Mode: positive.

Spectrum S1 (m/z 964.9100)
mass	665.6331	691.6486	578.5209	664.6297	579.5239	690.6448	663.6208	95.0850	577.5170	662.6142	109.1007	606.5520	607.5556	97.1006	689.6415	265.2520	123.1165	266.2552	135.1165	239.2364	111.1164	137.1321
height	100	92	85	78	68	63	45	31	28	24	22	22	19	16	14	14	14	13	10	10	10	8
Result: Small ions: 137.1321 C10H17+, 135.1165 C10H15+, 123.1165 C9H15+, 111.1164 C8H15+, 109.1007 C8H13+, 97.1006 C7H13+, 95.0850 C7H11+. No confident formula. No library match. Observed at 4423 s.

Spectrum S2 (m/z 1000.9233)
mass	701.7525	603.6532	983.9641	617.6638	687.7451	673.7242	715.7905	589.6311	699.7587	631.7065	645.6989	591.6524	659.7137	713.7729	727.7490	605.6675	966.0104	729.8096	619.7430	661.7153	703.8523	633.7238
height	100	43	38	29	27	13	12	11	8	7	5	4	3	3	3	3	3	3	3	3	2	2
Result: Tentative composition C64H122NO6+. A better scan would help confirm this. Observed at 4408 s.

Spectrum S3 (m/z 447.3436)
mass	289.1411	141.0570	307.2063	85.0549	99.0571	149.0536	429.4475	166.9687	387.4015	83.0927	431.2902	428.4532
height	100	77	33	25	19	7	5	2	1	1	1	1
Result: Tentative composition C28H47O4+. A better scan would help confirm this. Much of the strong signal is not assigned to this ion. Observed at 4405 s.

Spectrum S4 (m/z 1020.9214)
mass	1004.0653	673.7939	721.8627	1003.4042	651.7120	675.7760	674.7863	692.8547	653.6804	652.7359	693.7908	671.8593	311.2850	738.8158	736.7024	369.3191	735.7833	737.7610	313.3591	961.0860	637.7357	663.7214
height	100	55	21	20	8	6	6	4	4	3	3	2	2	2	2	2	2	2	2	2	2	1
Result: Tentative composition C67H122NO5+. A better scan would help confirm this. Observed at 4409 s.

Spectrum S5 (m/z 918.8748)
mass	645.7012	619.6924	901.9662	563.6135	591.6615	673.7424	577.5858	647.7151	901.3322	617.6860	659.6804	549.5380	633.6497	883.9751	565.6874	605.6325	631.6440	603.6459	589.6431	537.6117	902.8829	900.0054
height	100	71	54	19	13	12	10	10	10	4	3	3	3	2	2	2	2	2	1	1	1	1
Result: Tentative composition C59H116NO5+. A better scan would help confirm this. Observed at 4413 s.

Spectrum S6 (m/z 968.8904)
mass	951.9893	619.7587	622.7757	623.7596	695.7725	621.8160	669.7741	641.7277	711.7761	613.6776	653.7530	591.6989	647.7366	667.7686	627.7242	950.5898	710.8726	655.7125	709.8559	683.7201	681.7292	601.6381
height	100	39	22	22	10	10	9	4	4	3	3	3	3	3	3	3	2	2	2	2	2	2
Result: Tentative composition C63H118NO5+. A better scan would help confirm this. Observed at 4403 s.

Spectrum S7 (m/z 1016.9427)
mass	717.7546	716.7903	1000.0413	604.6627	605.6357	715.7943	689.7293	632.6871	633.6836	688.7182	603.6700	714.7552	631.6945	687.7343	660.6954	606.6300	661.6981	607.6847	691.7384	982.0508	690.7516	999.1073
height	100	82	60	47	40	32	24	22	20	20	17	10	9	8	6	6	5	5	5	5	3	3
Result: Tentative composition C65H124NO6+. The selected precursor is its M+2 isotope peak. Observed at 4425 s.

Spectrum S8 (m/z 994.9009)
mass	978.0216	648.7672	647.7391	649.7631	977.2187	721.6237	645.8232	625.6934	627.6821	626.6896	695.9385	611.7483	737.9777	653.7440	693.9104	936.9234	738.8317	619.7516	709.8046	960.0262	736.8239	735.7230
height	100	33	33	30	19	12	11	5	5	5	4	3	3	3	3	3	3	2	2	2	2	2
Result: Tentative composition C65H118NO5+. The selected precursor is its M+2 isotope peak. Observed at 4404 s.

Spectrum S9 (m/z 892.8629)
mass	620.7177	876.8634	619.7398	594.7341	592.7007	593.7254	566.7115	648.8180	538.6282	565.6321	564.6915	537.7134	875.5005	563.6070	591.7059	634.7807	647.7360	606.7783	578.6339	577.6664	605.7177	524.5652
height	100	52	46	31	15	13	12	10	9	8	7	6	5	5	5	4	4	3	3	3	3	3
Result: Tentative composition C57H114NO5+. A better scan would help confirm this. Observed at 4414 s.

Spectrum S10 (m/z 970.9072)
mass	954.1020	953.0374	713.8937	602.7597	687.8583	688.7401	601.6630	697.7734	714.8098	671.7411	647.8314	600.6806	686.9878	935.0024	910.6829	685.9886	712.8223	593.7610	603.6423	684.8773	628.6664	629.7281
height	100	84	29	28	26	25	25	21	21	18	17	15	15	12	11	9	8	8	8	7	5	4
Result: Tentative composition C63H120NO5+. A better scan would help confirm this. Observed at 4427 s.

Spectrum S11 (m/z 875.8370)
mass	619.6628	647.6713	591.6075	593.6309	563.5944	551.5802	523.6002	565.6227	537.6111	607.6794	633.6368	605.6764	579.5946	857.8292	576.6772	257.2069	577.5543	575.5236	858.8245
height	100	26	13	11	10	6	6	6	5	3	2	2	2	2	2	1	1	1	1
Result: Tentative composition C57H111O5+. A better scan would help confirm this. Observed at 4420 s.

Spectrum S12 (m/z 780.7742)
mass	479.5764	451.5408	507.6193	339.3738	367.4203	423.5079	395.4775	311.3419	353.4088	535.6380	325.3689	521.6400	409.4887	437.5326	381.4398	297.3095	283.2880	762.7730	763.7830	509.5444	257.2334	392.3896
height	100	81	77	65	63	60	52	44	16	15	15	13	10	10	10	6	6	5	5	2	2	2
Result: Tentative composition C50H102NO4+. A better scan would help confirm this. Observed at 4397 s.

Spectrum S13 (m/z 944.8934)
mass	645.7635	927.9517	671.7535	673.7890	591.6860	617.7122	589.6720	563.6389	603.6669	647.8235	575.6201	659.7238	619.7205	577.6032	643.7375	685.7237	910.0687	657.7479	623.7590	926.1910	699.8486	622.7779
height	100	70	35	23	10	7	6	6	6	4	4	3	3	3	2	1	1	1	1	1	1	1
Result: Tentative composition C61H118NO5+. A better scan would help confirm this. Observed at 4415 s.

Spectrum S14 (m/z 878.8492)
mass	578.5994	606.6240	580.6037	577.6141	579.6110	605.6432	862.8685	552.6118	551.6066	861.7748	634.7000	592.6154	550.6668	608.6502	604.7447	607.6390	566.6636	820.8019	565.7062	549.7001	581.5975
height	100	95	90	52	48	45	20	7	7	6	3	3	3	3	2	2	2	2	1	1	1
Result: Tentative composition C56H112NO5+. A better scan would help confirm this. Confidence 0.69. Observed at 4401 s.
Peak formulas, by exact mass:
- 580.6037 C38H78NO2+

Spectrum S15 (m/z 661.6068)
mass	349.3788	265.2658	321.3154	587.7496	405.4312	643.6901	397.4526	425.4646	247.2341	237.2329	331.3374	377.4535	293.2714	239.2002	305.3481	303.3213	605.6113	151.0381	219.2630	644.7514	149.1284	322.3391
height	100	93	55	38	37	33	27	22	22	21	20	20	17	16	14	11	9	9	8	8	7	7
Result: Small ions: 149.1284 C6H17N2O2+. No confident formula. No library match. Observed at 4399 s.

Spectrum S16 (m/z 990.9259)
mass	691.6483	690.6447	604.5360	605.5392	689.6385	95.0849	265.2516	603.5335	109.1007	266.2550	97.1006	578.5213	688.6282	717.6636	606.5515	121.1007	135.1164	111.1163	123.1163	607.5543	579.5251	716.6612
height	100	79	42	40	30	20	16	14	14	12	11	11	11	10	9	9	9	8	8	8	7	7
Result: Small ions: 135.1164 C10H15+, 123.1163 C9H15+, 121.1007 C9H13+, 111.1163 C8H15+, 109.1007 C8H13+, 97.1006 C7H13+, 95.0849 C7H11+. No confident formula. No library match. Observed at 4429 s.

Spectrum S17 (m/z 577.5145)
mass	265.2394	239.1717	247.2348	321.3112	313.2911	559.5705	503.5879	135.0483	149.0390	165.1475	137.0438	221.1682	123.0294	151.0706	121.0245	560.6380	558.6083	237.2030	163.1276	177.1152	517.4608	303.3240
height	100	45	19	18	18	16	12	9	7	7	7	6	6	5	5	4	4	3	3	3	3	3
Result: The ion is C37H69O4+. A better scan would help confirm this. Observed at 4422 s.

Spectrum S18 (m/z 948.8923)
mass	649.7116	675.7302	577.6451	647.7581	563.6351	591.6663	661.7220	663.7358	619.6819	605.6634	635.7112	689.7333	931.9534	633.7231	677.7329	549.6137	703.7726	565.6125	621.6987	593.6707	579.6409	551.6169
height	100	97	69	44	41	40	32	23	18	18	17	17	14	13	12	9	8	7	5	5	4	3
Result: The ion is C60H118NO6+. A better scan would help confirm this. Observed at 4407 s.

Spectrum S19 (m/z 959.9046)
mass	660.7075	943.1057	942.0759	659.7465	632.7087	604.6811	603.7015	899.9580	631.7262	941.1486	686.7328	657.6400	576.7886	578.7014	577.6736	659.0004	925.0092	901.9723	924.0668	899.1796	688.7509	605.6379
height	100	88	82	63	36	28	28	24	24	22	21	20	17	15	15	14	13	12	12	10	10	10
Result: Tentative composition C61H119N2O5+. This ion alone may not settle the call. Observed at 4417 s.

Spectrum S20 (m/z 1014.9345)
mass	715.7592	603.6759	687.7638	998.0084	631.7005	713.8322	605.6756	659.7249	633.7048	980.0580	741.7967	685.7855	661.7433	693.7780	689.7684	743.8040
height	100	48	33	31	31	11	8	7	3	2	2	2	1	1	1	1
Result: The ion is C65H124NO6+. A better scan would help confirm this. Observed at 4419 s.

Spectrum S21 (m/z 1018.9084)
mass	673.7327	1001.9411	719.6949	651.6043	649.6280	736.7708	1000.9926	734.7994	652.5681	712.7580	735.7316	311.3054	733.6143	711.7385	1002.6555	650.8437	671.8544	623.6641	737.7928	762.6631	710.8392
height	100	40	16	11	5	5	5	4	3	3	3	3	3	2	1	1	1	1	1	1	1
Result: Tentative composition C67H120NO5+. A better scan would help confirm this. Observed at 4402 s.

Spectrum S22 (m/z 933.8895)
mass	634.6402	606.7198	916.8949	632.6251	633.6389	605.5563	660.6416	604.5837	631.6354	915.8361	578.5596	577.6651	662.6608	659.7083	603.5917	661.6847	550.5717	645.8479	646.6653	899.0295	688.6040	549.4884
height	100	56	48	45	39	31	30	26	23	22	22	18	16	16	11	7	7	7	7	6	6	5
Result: Tentative composition C59H117N2O5+. A better scan would help confirm this. Observed at 4420 s.

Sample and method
Source: Homo sapiens
MS platform: LTQ Orbitrap Velos
Preparation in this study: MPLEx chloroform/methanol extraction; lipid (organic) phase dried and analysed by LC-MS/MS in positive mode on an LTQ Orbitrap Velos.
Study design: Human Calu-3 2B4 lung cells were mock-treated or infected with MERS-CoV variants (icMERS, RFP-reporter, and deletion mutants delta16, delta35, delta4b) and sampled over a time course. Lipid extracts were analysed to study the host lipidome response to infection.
Time: 3 hours
Treatment: MERS-CoV delta16 mutant infection
Method: lipidomics, positive mode
Material: Calu-3 2B4 cells
Project: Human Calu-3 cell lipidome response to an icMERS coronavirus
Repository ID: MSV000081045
